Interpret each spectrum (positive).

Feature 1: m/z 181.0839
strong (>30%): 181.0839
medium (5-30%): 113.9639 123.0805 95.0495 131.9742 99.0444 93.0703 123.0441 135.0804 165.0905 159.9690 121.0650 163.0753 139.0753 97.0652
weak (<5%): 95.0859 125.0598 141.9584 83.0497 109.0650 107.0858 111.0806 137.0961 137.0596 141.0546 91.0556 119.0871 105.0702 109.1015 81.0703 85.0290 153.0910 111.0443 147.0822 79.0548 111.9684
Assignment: Ion formula probably C8H14NaO3+. This spectrum alone may not be enough to confirm it. Retention time: 1.2 min.

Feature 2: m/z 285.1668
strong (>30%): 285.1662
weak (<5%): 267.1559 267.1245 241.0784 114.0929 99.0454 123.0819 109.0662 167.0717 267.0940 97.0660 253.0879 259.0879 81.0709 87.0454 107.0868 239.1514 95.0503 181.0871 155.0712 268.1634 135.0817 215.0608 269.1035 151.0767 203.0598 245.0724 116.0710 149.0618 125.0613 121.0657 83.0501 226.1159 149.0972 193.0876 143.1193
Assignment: Neutral losses: H2O to 267.1559. Retention time: 1.1 min.

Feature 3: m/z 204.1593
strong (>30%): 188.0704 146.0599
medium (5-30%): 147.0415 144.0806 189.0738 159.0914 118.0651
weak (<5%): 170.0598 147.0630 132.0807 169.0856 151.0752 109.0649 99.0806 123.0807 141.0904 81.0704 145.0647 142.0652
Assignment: Ion formula probably C10H22NO3+. A better scan would help confirm this. Some main peaks are unassigned, so the spectrum may be mixed. Retention time: 1.2 min.

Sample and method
Listed for the study as a whole: Homo sapiens, environmental samples
Mass spectrometer: Orbitrap (Q-Exactive)
Preparation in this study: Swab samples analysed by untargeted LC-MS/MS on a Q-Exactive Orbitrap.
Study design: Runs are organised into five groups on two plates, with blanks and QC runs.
Material: swab
MassIVE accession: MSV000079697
